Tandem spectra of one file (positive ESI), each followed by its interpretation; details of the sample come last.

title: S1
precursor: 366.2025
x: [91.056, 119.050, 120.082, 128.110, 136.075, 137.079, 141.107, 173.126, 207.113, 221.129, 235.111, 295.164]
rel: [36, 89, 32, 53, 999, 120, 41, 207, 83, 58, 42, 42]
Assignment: Likely formula C18H27N3O5 ([M+H]+, ion C18H28N3O5+). Observed at 2.7 min.
Peaks: 136.075: C8H10NO+; 207.113: C11H15N2O2+ loss of C7H13NO3; 221.129: C12H17N2O2+ loss of C6H11NO3
Possible structures for C18H27N3O5 [M+H]+ (probability): 0.05 Ala-Tyr-Leu, CC(C)CC(NC(=O)C(Cc1ccc(O)cc1)NC(=O)C(C)N)C(=O)O; 0.04 Ala-Tyr-Ile, CCC(C)C(NC(=O)C(Cc1ccc(O)cc1)NC(=O)C(C)N)C(=O)O; 0.04 Tyr-Ala-Leu, CC(C)CC(NC(=O)C(C)NC(=O)C(N)Cc1ccc(O)cc1)C(=O)O; 0.87 other

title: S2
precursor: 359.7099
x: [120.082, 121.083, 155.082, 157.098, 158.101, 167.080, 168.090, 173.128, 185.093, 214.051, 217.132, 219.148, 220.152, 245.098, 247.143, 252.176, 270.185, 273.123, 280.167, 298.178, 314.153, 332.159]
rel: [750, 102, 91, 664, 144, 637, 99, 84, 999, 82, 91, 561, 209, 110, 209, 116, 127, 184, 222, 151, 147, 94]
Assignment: Small ions: 155.082 C7H11N2O2+. No confident formula. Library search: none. Observed at 3.7 min.

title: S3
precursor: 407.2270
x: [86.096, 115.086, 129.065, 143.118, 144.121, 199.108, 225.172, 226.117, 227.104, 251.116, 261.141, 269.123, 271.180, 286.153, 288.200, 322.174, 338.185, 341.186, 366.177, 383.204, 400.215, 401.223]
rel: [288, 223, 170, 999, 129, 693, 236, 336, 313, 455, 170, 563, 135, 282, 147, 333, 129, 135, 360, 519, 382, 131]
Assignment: Small ions: 143.118 C7H15N2O+, 129.065 C5H9N2O2+, 115.086 C5H11N2O+, 86.096 C5H12N+. Commonly read as 86.096 (leucine or isoleucine immonium), though other structures fit. No confident formula. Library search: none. Observed at 2.8 min.

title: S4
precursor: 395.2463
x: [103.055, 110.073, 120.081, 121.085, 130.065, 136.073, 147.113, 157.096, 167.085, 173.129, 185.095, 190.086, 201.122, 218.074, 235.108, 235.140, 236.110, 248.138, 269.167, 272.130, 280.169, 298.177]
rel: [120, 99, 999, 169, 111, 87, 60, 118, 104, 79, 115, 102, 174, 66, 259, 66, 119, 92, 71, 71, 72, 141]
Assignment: Small ions: 147.113 C6H15N2O2+, 120.081 C8H10N+, 103.055 C8H7+. Commonly read as 120.081 (phenylalanine immonium), though other structures fit. No confident formula. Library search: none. Observed at 3.3 min.

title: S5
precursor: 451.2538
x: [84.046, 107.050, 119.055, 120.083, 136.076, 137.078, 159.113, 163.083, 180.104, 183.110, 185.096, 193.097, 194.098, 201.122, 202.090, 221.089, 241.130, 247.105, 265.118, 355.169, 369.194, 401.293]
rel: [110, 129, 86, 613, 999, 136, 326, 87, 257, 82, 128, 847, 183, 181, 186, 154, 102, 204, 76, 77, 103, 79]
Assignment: Small ions: 159.113 C7H15N2O2+, 136.076 C8H10NO+, 107.050 C7H7O+. Commonly read as 136.076 (tyrosine immonium), though other structures fit. No confident formula. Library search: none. Observed at 3.2 min.

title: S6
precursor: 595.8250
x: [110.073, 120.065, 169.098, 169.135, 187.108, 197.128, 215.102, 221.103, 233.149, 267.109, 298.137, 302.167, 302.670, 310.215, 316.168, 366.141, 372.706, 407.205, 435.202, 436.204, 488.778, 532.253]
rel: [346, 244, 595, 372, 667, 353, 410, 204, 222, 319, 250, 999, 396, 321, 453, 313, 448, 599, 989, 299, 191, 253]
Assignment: Small ions: 120.065 C4H10NO3+. No confident formula. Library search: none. Observed at 3.3 min.

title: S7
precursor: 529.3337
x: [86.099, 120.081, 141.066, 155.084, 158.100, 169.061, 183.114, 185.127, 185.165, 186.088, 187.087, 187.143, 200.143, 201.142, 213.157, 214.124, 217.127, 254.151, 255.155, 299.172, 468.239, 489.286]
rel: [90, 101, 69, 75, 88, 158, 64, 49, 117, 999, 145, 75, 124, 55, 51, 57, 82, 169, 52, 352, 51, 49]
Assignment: Ion formula probably C24H45N6O7+. Observed at 3.3 min.
Peaks: 120.081: C8H10N+; 141.066: C6H9N2O2+; 169.061: C7H9N2O3+; 183.114: C9H15N2O2+; 185.165: C10H21N2O+; 186.088: C7H12N3O3+; 187.087: C11H11N2O+; 187.143: C9H19N2O2+; 200.143: C14H18N+; 299.172: C13H23N4O4+
Possible structures for C24H44N6O7 [M+H]+ (probability): 0.06 CC(C)CC(N)C(=O)NC(CCC(N)=O)C(=O)NCC(=O)NC(CC(C)C)C(=O)NC(C(=O)O)C(C)C; 0.04 CCC(C)C(N)C(=O)NC(C)C(=O)NC(CC(N)=O)C(=O)NC(C(=O)NC(C(=O)O)C(C)C)C(C)CC (in silico); 0.90 other

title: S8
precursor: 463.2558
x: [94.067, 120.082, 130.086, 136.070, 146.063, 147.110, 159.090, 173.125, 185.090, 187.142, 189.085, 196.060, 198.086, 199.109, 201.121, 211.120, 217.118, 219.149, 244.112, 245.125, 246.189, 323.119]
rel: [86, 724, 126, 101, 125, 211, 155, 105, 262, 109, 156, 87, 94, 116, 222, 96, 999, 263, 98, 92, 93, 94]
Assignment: Ion formula probably C23H35N4O6+. Observed at 3.0 min.
Peaks: 120.082: C8H10N+; 130.086: C6H12NO2+; 196.060: C9H10NO4+; 211.120: C9H15N4O2+; 217.118: C9H17N2O4+; 219.149: C13H19N2O+; 244.112: C18H14N+; 245.125: C9H17N4O4+

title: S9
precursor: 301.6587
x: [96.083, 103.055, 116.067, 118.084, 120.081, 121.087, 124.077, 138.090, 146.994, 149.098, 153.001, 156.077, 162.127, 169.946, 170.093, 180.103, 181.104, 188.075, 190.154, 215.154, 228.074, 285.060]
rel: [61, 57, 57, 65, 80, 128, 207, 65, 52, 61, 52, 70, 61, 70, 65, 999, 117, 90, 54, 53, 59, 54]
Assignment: No confident formula. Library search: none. Observed at 3.5 min.

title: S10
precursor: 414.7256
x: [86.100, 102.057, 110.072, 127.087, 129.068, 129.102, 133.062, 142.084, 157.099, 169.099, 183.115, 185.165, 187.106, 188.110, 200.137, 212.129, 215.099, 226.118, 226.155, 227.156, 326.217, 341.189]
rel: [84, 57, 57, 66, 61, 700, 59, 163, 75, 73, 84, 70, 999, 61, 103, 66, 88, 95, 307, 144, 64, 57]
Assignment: Small ions: 129.102 C6H13N2O+, 127.087 C6H11N2O+, 110.072 C5H8N3+. No confident formula. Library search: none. Observed at 2.6 min.

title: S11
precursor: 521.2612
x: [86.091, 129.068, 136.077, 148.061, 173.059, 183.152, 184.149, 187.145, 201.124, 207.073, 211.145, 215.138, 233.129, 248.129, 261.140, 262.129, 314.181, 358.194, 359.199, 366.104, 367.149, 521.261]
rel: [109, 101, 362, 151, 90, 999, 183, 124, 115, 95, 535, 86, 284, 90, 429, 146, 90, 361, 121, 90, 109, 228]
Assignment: Ion formula probably C25H37N4O8+. Observed at 2.7 min.

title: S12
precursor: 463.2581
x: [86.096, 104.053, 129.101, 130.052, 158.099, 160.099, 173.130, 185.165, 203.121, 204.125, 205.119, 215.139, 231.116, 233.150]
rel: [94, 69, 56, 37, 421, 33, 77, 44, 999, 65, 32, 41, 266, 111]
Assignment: Ion formula probably C20H39N4O6S+. Observed at 2.7 min.
Peaks: 86.096: C5H12N+; 104.053: C4H10NS+; 158.099: C8H16NS+; 185.165: C10H21N2O+; 203.121: C9H19N2OS+; 215.139: C10H19N2O3+; 233.150: C10H21N2O4+
Possible structures for C20H38N4O6S [M+H]+ (probability): 0.16 CSCCC(N)C(=O)NC(C(=O)NC(C(=O)NC(CC(C)C)C(=O)O)C(C)O)C(C)C; 0.84 other

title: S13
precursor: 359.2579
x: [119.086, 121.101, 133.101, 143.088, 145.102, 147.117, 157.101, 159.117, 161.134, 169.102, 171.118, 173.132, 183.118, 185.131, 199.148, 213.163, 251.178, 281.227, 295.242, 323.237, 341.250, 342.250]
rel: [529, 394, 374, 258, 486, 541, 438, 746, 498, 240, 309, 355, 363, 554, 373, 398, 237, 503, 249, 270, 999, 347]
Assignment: Composition C23H35O3+; not identified further. Observed at 4.4 min.
Peaks: 119.086: C9H11+; 121.101: C9H13+; 133.101: C10H13+; 145.102: C11H13+; 147.117: C11H15+; 157.101: C12H13+; 159.117: C12H15+; 161.134: C12H17+ loss of C11H18O3; 169.102: C13H13+ loss of C10H22O3; 173.132: C13H17+ loss of C10H18O3; 183.118: C14H15+ loss of C9H20O3; 199.148: C15H19+ loss of C8H16O3; 213.163: C16H21+ loss of C7H14O3; 281.227: C21H29+ loss of C2H6O3; 295.242: C22H31+ loss of CH2O2 + H2O; 323.237: C23H31O+ loss of 2 H2O

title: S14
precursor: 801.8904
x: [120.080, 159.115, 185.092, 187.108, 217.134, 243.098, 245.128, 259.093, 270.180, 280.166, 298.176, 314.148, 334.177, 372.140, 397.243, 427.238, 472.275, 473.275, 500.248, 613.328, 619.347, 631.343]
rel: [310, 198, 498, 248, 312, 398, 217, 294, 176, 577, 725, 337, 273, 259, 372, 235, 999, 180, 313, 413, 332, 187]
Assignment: No confident formula. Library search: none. Observed at 3.8 min.

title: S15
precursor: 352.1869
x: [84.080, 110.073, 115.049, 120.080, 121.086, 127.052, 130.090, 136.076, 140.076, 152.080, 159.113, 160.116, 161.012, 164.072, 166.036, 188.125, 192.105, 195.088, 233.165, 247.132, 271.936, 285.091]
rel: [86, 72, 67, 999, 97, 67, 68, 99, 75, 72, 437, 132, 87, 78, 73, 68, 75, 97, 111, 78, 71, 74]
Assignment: Ion formula probably C17H26N3O5+. Observed at 2.7 min.
Peaks: 115.049: C4H7N2O2+; 120.080: C8H10N+; 136.076: C8H10NO+; 159.113: C7H15N2O2+ loss of C10H11NO3; 233.165: C14H21N2O+ loss of C3H5NO4; 247.132: C15H19O3+ loss of C2H7N3O2
Possible structures for C17H25N3O5 [M+H]+ (probability): 0.15 Phe-Ser-Val, CC(C)C(NC(=O)C(CO)NC(=O)C(N)Cc1ccccc1)C(=O)O; 0.07 Ser-Val-Phe, CC(C)C(NC(=O)C(N)CO)C(=O)NC(Cc1ccccc1)C(=O)O; 0.03 Phe-Val-Ser, CC(C)C(NC(=O)C(N)Cc1ccccc1)C(=O)NC(CO)C(=O)O; 0.75 other

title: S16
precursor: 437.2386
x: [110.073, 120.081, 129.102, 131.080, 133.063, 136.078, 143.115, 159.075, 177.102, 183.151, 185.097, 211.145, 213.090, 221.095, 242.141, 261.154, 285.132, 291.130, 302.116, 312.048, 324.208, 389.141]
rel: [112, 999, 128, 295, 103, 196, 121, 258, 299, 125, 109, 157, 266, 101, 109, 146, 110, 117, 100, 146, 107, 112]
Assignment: Small ions: 129.102 C6H13N2O+, 120.081 C8H10N+. Commonly read as 120.081 (phenylalanine immonium), though other structures fit. No confident formula. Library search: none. Observed at 3.3 min.

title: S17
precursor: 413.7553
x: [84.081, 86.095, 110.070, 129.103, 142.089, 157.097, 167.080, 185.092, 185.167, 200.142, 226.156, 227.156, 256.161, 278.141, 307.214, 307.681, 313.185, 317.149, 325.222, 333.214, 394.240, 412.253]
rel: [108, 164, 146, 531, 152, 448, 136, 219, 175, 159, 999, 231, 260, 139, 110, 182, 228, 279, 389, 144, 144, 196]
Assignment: Small ions: 157.097 C7H13N2O2+, 84.081 C5H10N+. No confident formula. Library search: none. Observed at 2.6 min.

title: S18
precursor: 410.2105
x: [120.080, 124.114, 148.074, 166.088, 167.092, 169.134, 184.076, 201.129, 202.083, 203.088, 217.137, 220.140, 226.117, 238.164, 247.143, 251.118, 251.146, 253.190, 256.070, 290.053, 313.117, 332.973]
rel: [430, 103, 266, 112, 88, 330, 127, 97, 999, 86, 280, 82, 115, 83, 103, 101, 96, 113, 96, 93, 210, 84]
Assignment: Small ions: 169.134 C9H17N2O+, 167.092 C7H11N4O+. No confident formula. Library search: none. Observed at 3.6 min.

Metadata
Species: Mus musculus
Instrument: impact
Health: healthy
Material: caecum tissue
Method: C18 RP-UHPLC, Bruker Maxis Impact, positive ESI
Extract: methanol-water (1:1)
Title: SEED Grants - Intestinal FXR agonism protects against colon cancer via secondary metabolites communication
